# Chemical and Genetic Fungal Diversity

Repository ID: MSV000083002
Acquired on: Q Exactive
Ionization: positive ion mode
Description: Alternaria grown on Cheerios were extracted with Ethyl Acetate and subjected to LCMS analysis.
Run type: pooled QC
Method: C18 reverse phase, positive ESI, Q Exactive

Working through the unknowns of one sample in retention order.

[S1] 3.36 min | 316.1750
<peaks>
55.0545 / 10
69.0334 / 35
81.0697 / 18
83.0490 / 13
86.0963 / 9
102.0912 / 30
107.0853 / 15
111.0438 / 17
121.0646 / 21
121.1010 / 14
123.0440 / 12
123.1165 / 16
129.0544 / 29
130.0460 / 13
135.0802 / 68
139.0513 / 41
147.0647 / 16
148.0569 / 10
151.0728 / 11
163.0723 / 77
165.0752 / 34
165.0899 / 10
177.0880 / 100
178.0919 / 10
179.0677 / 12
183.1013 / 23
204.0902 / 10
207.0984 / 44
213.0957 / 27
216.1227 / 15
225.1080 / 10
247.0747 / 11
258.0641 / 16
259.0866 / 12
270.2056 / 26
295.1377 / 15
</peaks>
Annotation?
Best ion formula, uncertain: C15H26NO6+. A better scan would help confirm this.

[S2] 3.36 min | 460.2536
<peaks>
62.0601 / 5 [C2H8NO+]
81.0697 / 5 [C6H9+]
84.0806 / 4 [C5H10N+]
102.0911 / 100 [C5H12NO+]
103.0944 / 4
123.1165 / 15 [C9H15+]
128.1067 / 4 [C7H14NO+]
159.0649 / 5 [C7H11O4+]
184.1693 / 4
377.0413 / 4
378.0497 / 31
417.2487 / 3
420.0966 / 41
460.2531 / 34 [C22H38NO9+ (precursor)]
</peaks>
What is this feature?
C22H38NO9+; most likely C22H37NO9 as [M+H]+. No structure assigned. A better scan would help confirm this. Estimated probability 0.72.
Ranked candidates for C22H37NO9 [M+H]+: COC(=O)CCC(=O)OCCOC(=O)CCC(=O)OCCN1C(C)(C)CC(O)CC1(C)C (in silico) (13%) | none of these (87%)

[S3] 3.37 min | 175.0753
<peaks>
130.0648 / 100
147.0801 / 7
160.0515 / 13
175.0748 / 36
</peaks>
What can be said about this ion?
Ion formula C11H11O2+; adduct and structure open. Some main peaks are unassigned, so the spectrum may be mixed.

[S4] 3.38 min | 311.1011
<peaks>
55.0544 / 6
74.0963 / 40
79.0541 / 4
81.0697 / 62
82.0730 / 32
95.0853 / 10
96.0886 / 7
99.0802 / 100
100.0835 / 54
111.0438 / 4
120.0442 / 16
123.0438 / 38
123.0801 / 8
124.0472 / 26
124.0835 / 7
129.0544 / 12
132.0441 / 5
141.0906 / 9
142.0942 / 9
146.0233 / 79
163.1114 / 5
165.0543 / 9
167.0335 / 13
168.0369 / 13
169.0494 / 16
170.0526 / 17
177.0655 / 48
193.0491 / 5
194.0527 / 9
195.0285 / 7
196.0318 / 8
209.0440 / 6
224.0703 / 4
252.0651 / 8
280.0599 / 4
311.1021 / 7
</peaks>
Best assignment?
Best ion formula, uncertain: C17H15N2O4+. A better scan would help confirm this.

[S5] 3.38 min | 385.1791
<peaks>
81.0698 / 6 [C6H9+]
95.0853 / 5 [C7H11+]
261.1066 / 93
262.1096 / 6
292.0772 / 8
323.1430 / 21 [C11H20N6NaO4+]
337.1587 / 100 [C12H22N6NaO4+]
338.1612 / 9
</peaks>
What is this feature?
Best ion formula, uncertain: C13H26N6NaO6+. Estimated probability 0.67.
Ranked candidates for C13H26N6O6 [M+Na]+: COCN(COC)c1nc(N(CO)CO)nc(N(COC)COC)n1 (32%) | COCN(CO)c1nc(N(CO)COC)nc(N(COC)COC)n1 (12%) | none of these (56%)

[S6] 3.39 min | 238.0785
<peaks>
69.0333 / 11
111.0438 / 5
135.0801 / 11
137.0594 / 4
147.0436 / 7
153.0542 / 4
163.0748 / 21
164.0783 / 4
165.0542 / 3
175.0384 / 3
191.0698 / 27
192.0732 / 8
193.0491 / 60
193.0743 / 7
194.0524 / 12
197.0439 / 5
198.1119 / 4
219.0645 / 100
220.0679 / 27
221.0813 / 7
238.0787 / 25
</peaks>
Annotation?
Tentatively Radicinin, CC=Cc1cc2c(c(=O)o1)C(=O)C(O)C(C)O2 (C12H12O5, [M+H]+). The selected precursor is its M+1 isotope peak. Estimated probability 0.59.

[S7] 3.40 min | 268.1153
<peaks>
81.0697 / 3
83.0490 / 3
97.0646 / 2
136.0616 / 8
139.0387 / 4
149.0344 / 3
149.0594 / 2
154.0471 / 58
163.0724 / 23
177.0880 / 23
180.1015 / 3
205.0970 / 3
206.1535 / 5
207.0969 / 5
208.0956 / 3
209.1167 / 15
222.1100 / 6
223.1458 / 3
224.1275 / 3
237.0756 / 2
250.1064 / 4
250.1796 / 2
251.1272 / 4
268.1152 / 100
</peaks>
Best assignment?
Neutral losses: CH2O2 to 222.1100. Fragments with one fitting formula: 136.0616 C5H6N5+, 81.0697 C6H9+. Ranked ion formulas (unconfirmed): C11H19NNaO5+ (58% of fragment height).

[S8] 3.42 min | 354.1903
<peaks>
81.0697 / 10 [C6H9+]
86.0962 / 6 [C5H12N+]
95.0854 / 11 [C7H11+]
97.1010 / 9 [C7H13+]
99.0437 / 6 [C5H7O2+]
99.0803 / 13 [C6H11O+]
119.0854 / 6 [C9H11+]
120.0806 / 6 [C8H10N+]
123.0802 / 16 [C8H11O+]
125.0594 / 8 [C7H9O2+]
132.0654 / 8 [C5H10NO3+]
133.1008 / 7 [C10H13+]
141.0652 / 11
141.0902 / 6 [C8H13O2+]
145.1008 / 20 [C11H13+]
151.0386 / 76 [C8H7O3+]
151.0724 / 10
152.0420 / 21
159.1165 / 9 [C12H15+]
161.0955 / 9 [C11H13O+]
164.1065 / 6 [C10H14NO+]
165.1270 / 7 [C11H17O+]
169.0484 / 8 [C8H9O4+]
171.0648 / 8 [C8H11O4+]
177.1270 / 12 [C12H17O+]
179.1057 / 12 [C11H15O2+]
193.0488 / 8 [C10H9O4+]
193.1210 / 6 [C12H17O2+]
205.1218 / 30 [C13H17O2+]
217.0809 / 9
221.0796 / 9 [C12H13O4+]
223.1319 / 26 [C13H19O3+]
271.1285 / 6
275.0445 / 6
293.1324 / 100
325.1582 / 9
</peaks>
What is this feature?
Best ion formula, uncertain: C18H28NO6+. Estimated probability 0.85.
